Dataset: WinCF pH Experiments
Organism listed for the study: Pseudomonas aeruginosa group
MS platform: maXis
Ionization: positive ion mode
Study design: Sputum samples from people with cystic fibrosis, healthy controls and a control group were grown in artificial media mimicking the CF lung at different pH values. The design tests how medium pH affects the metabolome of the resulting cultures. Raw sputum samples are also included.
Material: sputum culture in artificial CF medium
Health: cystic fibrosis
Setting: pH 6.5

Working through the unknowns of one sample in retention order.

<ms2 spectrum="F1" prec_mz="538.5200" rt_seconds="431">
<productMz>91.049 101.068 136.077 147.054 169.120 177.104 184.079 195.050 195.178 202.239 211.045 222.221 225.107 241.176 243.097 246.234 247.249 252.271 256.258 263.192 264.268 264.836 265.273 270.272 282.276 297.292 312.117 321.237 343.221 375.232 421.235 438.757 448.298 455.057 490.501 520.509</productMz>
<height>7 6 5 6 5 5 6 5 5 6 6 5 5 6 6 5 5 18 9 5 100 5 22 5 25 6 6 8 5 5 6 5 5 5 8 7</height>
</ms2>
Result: Probably Cer 34:1;O2, C34H67NO3, as [M+H]+. Estimated probability 0.90.
Assigned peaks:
222.221 C15H28N+
264.268 C18H34N+
520.509 C34H66NO2+ (loss of H2O)

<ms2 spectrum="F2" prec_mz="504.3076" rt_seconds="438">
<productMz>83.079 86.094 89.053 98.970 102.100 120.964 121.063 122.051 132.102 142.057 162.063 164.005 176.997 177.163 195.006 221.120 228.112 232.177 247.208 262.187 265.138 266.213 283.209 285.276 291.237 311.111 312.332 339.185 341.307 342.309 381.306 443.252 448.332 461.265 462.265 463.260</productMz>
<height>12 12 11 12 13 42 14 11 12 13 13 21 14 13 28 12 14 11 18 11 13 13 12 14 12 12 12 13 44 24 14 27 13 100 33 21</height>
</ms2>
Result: A weak lead: LPE 18:0, C23H48NO7P, [M+Na]+.

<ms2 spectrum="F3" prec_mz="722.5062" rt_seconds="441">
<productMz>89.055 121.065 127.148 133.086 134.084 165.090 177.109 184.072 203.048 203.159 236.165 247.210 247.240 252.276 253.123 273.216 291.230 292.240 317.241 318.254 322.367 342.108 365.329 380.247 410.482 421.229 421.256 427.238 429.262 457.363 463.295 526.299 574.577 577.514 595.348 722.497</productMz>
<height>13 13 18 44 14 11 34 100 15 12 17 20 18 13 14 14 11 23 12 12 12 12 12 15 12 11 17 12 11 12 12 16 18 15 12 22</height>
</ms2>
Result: Small ions: 133.086 C6H13O3+, 127.148 C9H19+.

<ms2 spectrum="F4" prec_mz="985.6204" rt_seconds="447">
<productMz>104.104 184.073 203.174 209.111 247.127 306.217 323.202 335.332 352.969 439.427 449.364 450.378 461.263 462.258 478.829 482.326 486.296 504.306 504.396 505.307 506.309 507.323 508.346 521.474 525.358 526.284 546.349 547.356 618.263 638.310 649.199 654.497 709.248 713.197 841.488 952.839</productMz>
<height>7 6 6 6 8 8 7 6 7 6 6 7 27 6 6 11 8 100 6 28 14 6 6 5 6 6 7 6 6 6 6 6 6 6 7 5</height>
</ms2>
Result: Best ion formula, uncertain: C46H96N2NaO14P2+. This scan alone may not settle the call. Estimated probability 0.77.
Assigned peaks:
203.174 C10H23N2O2+
247.127 C8H20N2NaO5+
335.332 C23H43O+
450.378 C24H52NO6+
638.310 C25H54NO13P2+

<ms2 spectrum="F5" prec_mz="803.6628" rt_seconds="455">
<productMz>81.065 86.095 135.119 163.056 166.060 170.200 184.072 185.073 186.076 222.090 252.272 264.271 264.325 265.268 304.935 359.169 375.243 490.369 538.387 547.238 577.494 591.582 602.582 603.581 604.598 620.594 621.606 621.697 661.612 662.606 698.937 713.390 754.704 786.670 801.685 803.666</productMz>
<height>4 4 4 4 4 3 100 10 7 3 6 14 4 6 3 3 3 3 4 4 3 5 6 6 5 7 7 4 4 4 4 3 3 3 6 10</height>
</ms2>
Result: Best ion formula, uncertain: C45H92N2O7P+. Estimated probability 0.75.
Assigned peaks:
604.598 C40H78NO2+
620.594 C40H78NO3+
803.666 C45H92N2O7P+ precursor

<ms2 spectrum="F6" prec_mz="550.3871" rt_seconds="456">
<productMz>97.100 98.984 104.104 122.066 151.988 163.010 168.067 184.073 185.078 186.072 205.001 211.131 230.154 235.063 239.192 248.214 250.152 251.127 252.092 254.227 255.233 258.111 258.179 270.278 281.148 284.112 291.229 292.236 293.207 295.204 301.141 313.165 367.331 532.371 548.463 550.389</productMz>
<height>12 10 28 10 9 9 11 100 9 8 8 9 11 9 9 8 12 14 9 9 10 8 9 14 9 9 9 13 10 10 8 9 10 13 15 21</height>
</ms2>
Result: Probably LPC 20:1, C28H56NO7P, as [M+H]+. Estimated probability 0.75.
Assigned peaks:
97.100 C7H13+
98.984 H4O4P+
211.131 C12H19O3+
230.154 C15H20NO+
251.127 C14H19O4+
255.233 C16H31O2+
270.278 C17H36NO+
301.141 C11H26O7P+
550.389 C28H57NO7P+ precursor

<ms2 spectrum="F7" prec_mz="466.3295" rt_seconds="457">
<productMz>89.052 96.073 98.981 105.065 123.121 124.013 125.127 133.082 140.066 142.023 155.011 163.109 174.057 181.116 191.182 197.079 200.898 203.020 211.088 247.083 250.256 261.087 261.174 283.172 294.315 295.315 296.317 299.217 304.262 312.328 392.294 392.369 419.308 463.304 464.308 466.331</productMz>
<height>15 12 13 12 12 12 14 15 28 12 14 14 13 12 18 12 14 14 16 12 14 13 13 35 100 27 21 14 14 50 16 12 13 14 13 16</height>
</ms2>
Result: Best ion formula, uncertain: C23H49NO6P+.

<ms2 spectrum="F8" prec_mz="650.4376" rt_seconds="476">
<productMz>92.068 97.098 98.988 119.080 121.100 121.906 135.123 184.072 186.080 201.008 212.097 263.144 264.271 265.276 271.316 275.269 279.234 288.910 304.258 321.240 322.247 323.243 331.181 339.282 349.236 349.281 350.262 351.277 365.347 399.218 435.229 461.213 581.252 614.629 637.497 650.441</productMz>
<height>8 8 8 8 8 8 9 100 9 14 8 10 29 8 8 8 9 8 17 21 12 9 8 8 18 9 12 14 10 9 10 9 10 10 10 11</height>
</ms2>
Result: A weak lead: PC 25:1;O, C33H64NO9P, [M+H]+. This scan alone may not settle the call. Estimated probability 0.69.
Assigned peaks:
263.144 C19H19O+
323.243 C16H35O6+
349.236 C21H33O4+
351.277 C21H37NO3+•
650.441 C33H65NO9P+ precursor

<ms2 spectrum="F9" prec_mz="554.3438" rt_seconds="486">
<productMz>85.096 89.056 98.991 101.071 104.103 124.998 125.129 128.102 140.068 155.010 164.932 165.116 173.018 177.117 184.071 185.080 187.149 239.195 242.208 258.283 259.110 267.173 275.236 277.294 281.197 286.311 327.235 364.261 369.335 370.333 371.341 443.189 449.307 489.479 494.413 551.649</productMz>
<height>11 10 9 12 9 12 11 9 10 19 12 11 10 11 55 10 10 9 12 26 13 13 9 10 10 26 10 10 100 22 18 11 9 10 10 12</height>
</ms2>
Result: Best ion formula, uncertain: C26H53NO9P+.

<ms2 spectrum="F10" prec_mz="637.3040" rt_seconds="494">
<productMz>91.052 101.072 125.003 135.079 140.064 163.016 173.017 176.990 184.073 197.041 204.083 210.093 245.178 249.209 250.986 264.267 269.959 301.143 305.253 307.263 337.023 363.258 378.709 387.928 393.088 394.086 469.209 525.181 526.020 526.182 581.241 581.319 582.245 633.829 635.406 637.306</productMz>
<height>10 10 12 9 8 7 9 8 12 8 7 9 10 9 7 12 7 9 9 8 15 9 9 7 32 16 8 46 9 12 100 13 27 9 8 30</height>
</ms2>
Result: Mass differences fit C4H8 to 581.241. Small ions: 101.072 C4H9N2O+.

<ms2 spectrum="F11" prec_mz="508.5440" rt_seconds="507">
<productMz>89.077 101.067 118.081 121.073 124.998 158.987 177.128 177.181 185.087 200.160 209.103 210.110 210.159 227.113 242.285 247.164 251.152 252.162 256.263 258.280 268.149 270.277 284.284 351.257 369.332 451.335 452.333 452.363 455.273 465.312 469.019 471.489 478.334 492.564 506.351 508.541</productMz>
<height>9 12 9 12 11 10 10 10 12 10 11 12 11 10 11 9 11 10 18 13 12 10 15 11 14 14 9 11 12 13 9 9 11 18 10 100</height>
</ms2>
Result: Best ion formula, uncertain: C34H70NO+. This scan alone may not settle the call. Much of the strong signal is not assigned to this ion.

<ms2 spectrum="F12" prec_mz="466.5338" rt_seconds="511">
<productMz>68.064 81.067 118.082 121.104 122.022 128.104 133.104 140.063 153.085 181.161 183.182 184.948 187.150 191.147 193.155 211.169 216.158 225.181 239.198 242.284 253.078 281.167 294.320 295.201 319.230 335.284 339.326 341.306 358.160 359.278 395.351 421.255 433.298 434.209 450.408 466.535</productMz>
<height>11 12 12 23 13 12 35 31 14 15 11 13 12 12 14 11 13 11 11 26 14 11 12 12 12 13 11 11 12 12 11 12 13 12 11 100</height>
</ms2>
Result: Best ion formula, uncertain: C32H68N+. Much of the strong signal is not assigned to this ion.

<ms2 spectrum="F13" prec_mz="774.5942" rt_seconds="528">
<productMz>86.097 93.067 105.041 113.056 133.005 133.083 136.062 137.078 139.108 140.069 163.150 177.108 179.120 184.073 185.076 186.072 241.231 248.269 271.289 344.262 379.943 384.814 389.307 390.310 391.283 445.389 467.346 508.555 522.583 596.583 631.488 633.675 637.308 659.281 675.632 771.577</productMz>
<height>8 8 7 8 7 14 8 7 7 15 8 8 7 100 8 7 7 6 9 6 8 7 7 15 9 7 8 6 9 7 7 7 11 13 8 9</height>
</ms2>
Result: Small ions: 86.097 C5H12N+.

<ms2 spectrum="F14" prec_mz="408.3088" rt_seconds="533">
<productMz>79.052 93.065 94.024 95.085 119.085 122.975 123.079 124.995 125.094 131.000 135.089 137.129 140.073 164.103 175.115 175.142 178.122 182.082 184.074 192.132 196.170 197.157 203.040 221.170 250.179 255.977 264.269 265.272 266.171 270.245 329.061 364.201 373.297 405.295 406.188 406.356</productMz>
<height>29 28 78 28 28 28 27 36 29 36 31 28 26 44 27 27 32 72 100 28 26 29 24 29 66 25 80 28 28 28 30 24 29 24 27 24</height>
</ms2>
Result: Small ions: 119.085 C9H11+, 95.085 C7H11+.

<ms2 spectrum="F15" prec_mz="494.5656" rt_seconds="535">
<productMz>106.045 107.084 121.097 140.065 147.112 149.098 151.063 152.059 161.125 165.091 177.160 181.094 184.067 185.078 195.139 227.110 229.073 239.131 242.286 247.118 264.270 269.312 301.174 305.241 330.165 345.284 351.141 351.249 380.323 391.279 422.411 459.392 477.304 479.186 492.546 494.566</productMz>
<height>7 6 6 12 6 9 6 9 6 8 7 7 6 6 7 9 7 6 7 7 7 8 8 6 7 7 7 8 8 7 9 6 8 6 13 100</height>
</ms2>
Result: Best ion formula, uncertain: C34H72N+.

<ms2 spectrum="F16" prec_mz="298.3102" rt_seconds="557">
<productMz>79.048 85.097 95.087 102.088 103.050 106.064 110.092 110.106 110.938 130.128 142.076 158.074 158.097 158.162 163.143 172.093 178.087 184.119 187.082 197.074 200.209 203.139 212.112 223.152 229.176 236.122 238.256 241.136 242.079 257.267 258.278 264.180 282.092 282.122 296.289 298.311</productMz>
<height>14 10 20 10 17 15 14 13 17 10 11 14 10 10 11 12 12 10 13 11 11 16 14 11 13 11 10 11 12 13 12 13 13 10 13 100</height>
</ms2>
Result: Best ion formula, uncertain: C19H40NO+. Much of the strong signal is not assigned to this ion.
